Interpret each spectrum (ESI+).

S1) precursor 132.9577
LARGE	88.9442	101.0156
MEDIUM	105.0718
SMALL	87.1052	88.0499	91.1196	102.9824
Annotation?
Likely inorganic or metal-containing ion. This scan alone may not settle the call. Confidence 0.76. RT = 14.1 min

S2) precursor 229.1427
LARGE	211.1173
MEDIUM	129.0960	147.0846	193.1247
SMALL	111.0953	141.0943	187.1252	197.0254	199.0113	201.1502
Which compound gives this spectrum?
Best ion formula, uncertain: C12H21O4+. This scan alone may not settle the call. Some main peaks are unassigned, so the spectrum may be mixed. RT = 14.1 min

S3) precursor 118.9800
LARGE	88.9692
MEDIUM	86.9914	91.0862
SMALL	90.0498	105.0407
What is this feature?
Likely inorganic or metal-containing ion. This scan alone may not settle the call. Confidence 0.78. RT = 14.1 min

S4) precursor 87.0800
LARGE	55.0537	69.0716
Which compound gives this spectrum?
Likely formula C5H10O ([M+H]+, ion C5H11O+). Confidence 0.83. RT = 14.1 min.
Peak assignments: 55.0537 C4H7+ (CH4O lost)
Structure candidates for C5H10O [M+H]+, most likely first: 3-Pentanone, CCC(=O)CC (0.37) | Isovaleraldehyde, CC(C)CC=O (0.12) | Pentanal, CCCCC=O (0.11) | 2-methylbutanal, CCC(C)C=O (0.05) | other (0.35)

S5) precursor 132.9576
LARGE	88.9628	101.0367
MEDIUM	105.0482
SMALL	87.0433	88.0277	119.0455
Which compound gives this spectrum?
Likely inorganic or metal-containing ion. This scan alone may not settle the call. Confidence 0.75. RT = 14.1 min

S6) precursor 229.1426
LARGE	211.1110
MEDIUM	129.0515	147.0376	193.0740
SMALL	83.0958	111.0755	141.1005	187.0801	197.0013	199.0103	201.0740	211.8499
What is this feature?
Best ion formula, uncertain: C12H21O4+. This scan alone may not settle the call. Some main peaks are unassigned, so the spectrum may be mixed. RT = 14.1 min

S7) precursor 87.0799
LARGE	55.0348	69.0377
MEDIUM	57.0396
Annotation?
Best ion formula, uncertain: C5H11O+. This scan alone may not settle the call. Some main peaks are unassigned, so the spectrum may be mixed. RT = 14.1 min

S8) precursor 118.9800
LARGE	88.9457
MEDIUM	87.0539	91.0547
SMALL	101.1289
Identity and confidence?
Likely inorganic or metal-containing ion. This scan alone may not settle the call. Confidence 0.78. RT = 14.1 min

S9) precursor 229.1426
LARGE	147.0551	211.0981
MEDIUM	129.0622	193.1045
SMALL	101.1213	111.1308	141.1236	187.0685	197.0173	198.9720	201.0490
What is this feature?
Best ion formula, uncertain: C12H21O4+. This scan alone may not settle the call. Some main peaks are unassigned, so the spectrum may be mixed. RT = 14.1 min

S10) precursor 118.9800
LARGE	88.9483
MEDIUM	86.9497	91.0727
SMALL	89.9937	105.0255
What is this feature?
Likely inorganic or metal-containing ion. This scan alone may not settle the call. Confidence 0.78. RT = 14.1 min

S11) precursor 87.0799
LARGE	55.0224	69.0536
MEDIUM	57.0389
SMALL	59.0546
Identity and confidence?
Best ion formula, uncertain: C5H11O+. This scan alone may not settle the call. Some main peaks are unassigned, so the spectrum may be mixed. RT = 14.1 min

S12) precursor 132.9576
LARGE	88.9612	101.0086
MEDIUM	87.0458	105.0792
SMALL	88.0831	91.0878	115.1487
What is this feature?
Likely inorganic or metal-containing ion. This scan alone may not settle the call. Confidence 0.69. RT = 14.1 min

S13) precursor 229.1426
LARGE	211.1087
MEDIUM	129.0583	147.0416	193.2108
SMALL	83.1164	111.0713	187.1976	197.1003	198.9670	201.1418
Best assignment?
Best ion formula, uncertain: C12H21O4+. This scan alone may not settle the call. Some main peaks are unassigned, so the spectrum may be mixed. RT = 14.1 min

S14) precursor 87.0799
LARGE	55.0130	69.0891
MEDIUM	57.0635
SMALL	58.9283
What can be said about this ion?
Best ion formula, uncertain: C5H11O+. Some main peaks are unassigned, so the spectrum may be mixed. RT = 14.2 min

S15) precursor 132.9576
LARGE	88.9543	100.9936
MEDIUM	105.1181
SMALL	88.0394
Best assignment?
Likely inorganic or metal-containing ion. This scan alone may not settle the call. Confidence 0.73. RT = 14.2 min

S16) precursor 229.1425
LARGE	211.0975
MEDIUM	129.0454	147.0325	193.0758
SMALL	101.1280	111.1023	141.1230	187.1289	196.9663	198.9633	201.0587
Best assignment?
Best ion formula, uncertain: C12H21O4+. This scan alone may not settle the call. Some main peaks are unassigned, so the spectrum may be mixed. RT = 14.2 min

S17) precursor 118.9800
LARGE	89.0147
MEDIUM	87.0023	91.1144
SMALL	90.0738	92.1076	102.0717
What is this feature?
Likely inorganic or metal-containing ion. This scan alone may not settle the call. Confidence 0.78. RT = 14.2 min

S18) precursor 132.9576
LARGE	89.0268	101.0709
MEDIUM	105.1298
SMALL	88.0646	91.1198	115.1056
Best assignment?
Likely inorganic or metal-containing ion. This scan alone may not settle the call. Confidence 0.70. RT = 14.2 min

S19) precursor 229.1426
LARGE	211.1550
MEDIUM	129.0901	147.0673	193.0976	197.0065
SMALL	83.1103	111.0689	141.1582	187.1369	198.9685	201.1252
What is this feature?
Composition C12H21O4+; not identified further. This scan alone may not settle the call. Some main peaks are unassigned, so the spectrum may be mixed. RT = 14.2 min

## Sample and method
Organism or sample type: Homo sapiens
Instrument: LTQ Orbitrap Velos (Thermo Scientific)
Material: maternal plasma
Dataset: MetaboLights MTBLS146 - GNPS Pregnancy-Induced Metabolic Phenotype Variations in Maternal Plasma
